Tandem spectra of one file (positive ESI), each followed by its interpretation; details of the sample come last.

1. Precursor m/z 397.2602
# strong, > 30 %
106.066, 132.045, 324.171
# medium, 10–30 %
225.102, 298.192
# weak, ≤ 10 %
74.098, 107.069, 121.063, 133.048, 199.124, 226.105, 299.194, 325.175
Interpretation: [M+H]+ of C23H32N4O2; best candidate, uncertain: CCCCNC(=O)Nc1ccc(Cc2ccc(NC(=O)NCCCC)cc2)cc1. Likely class: Benzene and substituted derivatives. Estimated probability 0.52. Elutes at 5.7 min.
Candidates for C23H32N4O2 [M+H]+, with the chance of each: CCCCNC(=O)Nc1ccc(Cc2ccc(NC(=O)NCCCC)cc2)cc1, p=52%; CC(C)CNC(=O)Nc1ccc(Cc2ccc(NC(=O)NCC(C)C)cc2)cc1, p=13%; none of these, p=35%
Peak formulas, by exact mass: m/z 324.171 C19H22N3O2+ (C4H11N lost); m/z 298.192 C18H24N3O+ (C5H9NO lost); m/z 225.102 C14H13N2O+; m/z 199.124 C13H15N2+; m/z 132.045 C8H6NO+; m/z 106.066 C7H8N+

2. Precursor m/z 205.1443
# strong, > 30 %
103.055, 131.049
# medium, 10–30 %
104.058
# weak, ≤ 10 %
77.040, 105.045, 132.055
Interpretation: C10H21O4+; most likely C10H20O4 as [M+H]+. No structure assigned. Estimated probability 0.72. Elutes at 3.2 min.
Peak formulas, by exact mass: m/z 103.055 C8H7+

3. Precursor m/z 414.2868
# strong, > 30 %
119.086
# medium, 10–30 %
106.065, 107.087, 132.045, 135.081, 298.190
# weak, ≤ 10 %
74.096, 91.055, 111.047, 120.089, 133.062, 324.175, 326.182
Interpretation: Tentative composition C23H36N5O2+. Another ion of the same compound would help confirm this. Estimated probability 0.89. Elutes at 5.7 min.
Peak formulas, by exact mass: m/z 135.081 C9H11O+; m/z 132.045 C8H6NO+; m/z 119.086 C9H11+; m/z 106.065 C7H8N+; m/z 91.055 C7H7+

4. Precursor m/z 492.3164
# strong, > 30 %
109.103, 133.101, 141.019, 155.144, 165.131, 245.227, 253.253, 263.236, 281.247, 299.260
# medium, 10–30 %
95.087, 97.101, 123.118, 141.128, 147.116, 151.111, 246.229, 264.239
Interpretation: C24H46NO9+; most likely C24H42O9 as [M+NH4]+. No structure assigned. Estimated probability 0.91. Elutes at 5.4 min.
Candidates for C24H42O9 [M+NH4]+, with the chance of each: CCCCCCC(CC=CCCCCCCCC(=O)O)OC1OC(C(=O)O)C(O)C(O)C1O (in silico), p=8%; CCCCCCCCC=CC(CCCCCCC(=O)O)OC1OC(C(=O)O)C(O)C(O)C1O (in silico), p=3%; none of these, p=89%
Peak formulas, by exact mass: m/z 299.260 C18H35O3+; m/z 253.253 C17H33O+; m/z 245.227 C18H29+; m/z 155.144 C10H19O+; m/z 141.128 C9H17O+; m/z 141.019 C6H5O4+; m/z 133.101 C10H13+; m/z 123.118 C9H15+; m/z 97.101 C7H13+; m/z 95.087 C7H11+

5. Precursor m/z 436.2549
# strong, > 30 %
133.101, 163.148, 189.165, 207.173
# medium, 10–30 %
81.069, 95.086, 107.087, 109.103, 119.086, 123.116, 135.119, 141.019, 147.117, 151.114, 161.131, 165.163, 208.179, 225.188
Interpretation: Tentative composition C20H38NO9+. Another ion of the same compound would help confirm this. Estimated probability 0.59. Elutes at 4.6 min.
Peak formulas, by exact mass: m/z 189.165 C14H21+; m/z 163.148 C12H19+; m/z 147.117 C11H15+; m/z 141.019 C6H5O4+; m/z 133.101 C10H13+; m/z 119.086 C9H11+; m/z 95.086 C7H11+

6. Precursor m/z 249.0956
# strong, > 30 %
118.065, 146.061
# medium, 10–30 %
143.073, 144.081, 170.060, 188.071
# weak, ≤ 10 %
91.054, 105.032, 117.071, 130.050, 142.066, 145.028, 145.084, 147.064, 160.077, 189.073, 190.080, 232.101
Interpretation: Tentative composition C13H14NO4+. What was isolated is the M+1 isotope of that ion. Estimated probability 0.85. Elutes at 1.3 min.

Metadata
Organism or sample type: Homo sapiens
Mass spectrometer: maXis
Material: urine
Treatment: storage in fridge for 24 hours
Data set: Urine Storage Study 5.16.22
